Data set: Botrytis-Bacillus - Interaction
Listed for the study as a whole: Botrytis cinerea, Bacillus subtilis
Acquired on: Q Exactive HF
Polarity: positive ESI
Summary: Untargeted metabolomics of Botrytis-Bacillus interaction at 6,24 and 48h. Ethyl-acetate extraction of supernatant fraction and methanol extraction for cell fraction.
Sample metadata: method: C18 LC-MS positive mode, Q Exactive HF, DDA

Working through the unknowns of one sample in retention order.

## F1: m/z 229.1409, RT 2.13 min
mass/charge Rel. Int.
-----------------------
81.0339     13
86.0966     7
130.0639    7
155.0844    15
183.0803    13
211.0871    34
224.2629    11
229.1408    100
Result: By mass alone: 86.0966 C5H12N+. Often a marker: 86.0966 (leucine or isoleucine immonium); isomers are possible.

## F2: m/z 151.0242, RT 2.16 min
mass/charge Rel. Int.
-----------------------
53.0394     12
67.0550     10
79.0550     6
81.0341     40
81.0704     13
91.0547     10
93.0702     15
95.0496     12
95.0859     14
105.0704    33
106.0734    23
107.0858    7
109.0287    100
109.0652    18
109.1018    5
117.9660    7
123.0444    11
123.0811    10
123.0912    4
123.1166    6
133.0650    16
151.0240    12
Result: By mass alone: 81.0341 C5H5O+.

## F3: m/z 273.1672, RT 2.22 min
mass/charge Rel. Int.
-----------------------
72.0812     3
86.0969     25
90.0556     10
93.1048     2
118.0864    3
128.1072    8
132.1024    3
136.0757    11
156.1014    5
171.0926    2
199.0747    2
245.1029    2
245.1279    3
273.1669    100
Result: By mass alone: 136.0757 C8H10NO+, 128.1072 C7H14NO+, 86.0969 C5H12N+, 72.0812 C4H10N+. Often a marker: 136.0757 (tyrosine immonium), 86.0969 (leucine or isoleucine immonium); isomers are possible.

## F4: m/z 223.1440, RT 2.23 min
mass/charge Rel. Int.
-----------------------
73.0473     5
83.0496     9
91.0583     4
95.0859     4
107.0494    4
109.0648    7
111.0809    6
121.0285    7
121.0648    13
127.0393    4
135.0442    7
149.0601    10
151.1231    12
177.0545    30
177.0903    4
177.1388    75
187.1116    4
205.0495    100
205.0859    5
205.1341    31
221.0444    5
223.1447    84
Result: Ion formula C12H19N2O2+; adduct and structure open. Estimated probability 0.99.
Annotated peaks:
223.1447: C12H19N2O2+ precursor
205.1341: C12H17N2O+ loss of H2O
177.1388: C11H17N2+ loss of CH2O2
151.1231: C9H15N2+ loss of C3H4O2
149.0601: C9H9O2+ loss of C3H10N2
135.0442: C8H7O2+ loss of C4H12N2
121.0648: C8H9O+
121.0285: C7H5O2+
111.0809: C7H11O+
109.0648: C7H9O+
95.0859: C7H11+
83.0496: C5H7O+

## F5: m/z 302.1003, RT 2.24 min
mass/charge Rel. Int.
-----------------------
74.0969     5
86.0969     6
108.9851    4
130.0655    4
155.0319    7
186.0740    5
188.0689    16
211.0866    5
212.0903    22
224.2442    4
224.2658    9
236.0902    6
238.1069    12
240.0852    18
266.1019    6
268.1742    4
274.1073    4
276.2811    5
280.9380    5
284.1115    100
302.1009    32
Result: Ion formula probably C14H17NNaO5+. This ion alone may not settle the call.

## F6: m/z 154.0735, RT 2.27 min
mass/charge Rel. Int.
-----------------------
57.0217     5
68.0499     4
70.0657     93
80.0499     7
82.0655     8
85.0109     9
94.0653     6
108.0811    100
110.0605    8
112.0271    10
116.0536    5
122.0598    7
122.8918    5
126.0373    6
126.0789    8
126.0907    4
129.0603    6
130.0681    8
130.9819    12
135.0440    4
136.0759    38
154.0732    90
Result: By mass alone: 110.0605 C6H8NO+, 108.0811 C7H10N+, 94.0653 C6H8N+, 82.0655 C5H8N+, 80.0499 C5H6N+.

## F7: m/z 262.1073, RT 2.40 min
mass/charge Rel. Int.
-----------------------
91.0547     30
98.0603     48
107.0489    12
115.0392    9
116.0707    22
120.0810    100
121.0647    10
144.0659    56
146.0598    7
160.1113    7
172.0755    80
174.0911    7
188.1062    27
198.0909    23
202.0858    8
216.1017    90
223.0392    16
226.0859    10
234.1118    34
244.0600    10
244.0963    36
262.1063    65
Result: Precursor loses H2O to 244.0963, CO to 234.1118, CH2O2 to 216.1017, C2H2O3 to 188.1062. By mass alone: 144.0659 C6H10NO3+, 121.0647 C8H9O+, 120.0810 C8H10N+, 116.0707 C5H10NO2+, 115.0392 C5H7O3+, 98.0603 C5H8NO+, 91.0547 C7H7+. Often a marker: 120.0810 (phenylalanine immonium), 91.0547 (benzyl or tropylium); isomers are possible.

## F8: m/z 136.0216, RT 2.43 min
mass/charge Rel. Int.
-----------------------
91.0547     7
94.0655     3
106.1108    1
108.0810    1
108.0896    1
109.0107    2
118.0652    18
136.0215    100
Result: Ion formula probably C7H6NS+.

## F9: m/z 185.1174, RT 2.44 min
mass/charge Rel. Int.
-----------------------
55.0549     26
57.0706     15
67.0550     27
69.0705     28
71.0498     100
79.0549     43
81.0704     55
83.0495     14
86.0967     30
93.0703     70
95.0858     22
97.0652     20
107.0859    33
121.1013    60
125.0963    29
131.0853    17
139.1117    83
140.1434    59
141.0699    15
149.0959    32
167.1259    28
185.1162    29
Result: Precursor loses 2 H2O to 149.0959, CH2O2 to 139.1117, C2H4O2 to 125.0963, CH2O2 + H2O to 121.1013. By mass alone: 139.1117 C9H15O+, 125.0963 C8H13O+, 121.1013 C9H13+, 107.0859 C8H11+, 97.0652 C6H9O+, 95.0858 C7H11+, 93.0703 C7H9+, 83.0495 C5H7O+, 81.0704 C6H9+, 79.0549 C6H7+, 71.0498 C4H7O+.

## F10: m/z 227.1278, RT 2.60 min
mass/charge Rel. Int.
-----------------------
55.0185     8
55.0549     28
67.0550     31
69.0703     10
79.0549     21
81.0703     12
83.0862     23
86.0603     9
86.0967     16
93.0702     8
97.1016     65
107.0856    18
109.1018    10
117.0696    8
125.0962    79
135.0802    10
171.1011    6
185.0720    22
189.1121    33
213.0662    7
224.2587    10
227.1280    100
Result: Precursor loses C6H10O4 to 81.0703. By mass alone: 125.0962 C8H13O+, 109.1018 C8H13+, 107.0856 C8H11+, 97.1016 C7H13+, 93.0702 C7H9+, 86.0967 C5H12N+, 83.0862 C6H11+, 81.0703 C6H9+, 79.0549 C6H7+, 69.0703 C5H9+. Often a marker: 86.0967 (leucine or isoleucine immonium); isomers are possible.

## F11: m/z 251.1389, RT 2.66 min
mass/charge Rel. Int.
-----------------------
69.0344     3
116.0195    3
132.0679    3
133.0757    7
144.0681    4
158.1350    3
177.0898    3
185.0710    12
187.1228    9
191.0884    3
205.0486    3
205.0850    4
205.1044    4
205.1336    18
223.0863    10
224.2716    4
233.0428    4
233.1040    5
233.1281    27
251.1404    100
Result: Likely formula C13H18N2O3 ([M+H]+, ion C13H19N2O3+). Estimated probability 0.74.
Annotated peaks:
251.1404: C13H19N2O3+ precursor
233.1281: C13H17N2O2+ loss of H2O
205.1336: C12H17N2O+ loss of CH2O2
187.1228: C12H15N2+ loss of CH2O2 + H2O
185.0710: C11H9N2O+ loss of C2H10O2
144.0681: C9H8N2+•
133.0757: C8H9N2+
132.0679: C8H8N2+•
69.0344: C4H5O+

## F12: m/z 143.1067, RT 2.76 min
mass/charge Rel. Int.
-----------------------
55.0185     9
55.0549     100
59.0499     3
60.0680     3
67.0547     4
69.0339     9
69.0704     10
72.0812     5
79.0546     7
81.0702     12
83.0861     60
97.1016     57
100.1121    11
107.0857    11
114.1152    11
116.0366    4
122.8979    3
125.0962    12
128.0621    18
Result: [M+H]+ of C8H14O2; a weak lead is gamma-Octanolactone, CCCCC1CCC(=O)O1 or something close to it. Class: Lactones. Estimated probability 0.65.
Ranked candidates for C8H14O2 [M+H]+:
gamma-Octanolactone, CCCCC1CCC(=O)O1, p=0.48
CCCC1CCCC(=O)O1, p=0.17
not listed, p=0.35
Annotated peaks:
125.0962: C8H13O+ loss of H2O
107.0857: C8H11+ loss of 2 H2O
97.1016: C7H13+ loss of CH2O2
83.0861: C6H11+ loss of C2H4O2
81.0702: C6H9+ loss of C2H6O2
79.0546: C6H7+ loss of C2H8O2
69.0704: C5H9+ loss of C3H6O2
69.0339: C4H5O+ loss of C4H10O
55.0549: C4H7+ loss of C4H8O2
55.0185: C3H3O+ loss of C5H12O

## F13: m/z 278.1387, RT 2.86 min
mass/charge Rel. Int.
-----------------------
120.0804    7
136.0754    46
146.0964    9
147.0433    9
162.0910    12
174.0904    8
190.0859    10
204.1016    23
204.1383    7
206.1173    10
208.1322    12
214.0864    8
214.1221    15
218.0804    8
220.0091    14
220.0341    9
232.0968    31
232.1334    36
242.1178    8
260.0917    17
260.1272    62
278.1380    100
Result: Ion formula C15H20NO4+; adduct and structure open. Estimated probability 0.93.
Annotated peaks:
278.1380: C15H20NO4+ precursor
242.1178: C15H16NO2+ loss of 2 H2O
232.1334: C14H18NO2+ loss of CH2O2
232.0968: C13H14NO3+ loss of C2H6O
214.1221: C14H16NO+ loss of CH2O2 + H2O
214.0864: C13H12NO2+ loss of C2H8O2
206.1173: C12H16NO2+ loss of C3H4O2
204.1383: C13H18NO+ loss of C2H2O3
204.1016: C12H14NO2+ loss of C3H6O2
190.0859: C11H12NO2+ loss of C4H8O2
162.0910: C10H12NO+
146.0964: C10H12N+
136.0754: C8H10NO+
120.0804: C8H10N+

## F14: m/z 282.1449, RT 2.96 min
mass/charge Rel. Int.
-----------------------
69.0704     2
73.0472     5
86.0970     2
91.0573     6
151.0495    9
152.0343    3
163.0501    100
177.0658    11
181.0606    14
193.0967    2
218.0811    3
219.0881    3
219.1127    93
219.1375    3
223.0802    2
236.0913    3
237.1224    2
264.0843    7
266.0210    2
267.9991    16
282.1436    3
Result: Likely formula C13H19N3O4 ([M+H]+, ion C13H20N3O4+). Class: Carboxylic acids and derivatives. Estimated probability 0.75.
Annotated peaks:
282.1436: C13H20N3O4+ precursor
219.1127: C12H15N2O2+ loss of CH5NO2
181.0606: C8H9N2O3+
177.0658: C9H9N2O2+
163.0501: C8H7N2O2+

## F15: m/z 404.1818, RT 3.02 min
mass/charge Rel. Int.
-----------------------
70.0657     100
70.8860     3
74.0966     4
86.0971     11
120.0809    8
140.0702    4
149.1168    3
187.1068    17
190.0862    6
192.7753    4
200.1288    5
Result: Ion formula probably C20H26N3O6+. This ion alone may not settle the call. Estimated probability 0.50.
Annotated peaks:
200.1288: C10H18NO3+
190.0862: C11H12NO2+
140.0702: C7H10NO2+
120.0809: C8H10N+
86.0971: C5H12N+
70.0657: C4H8N+
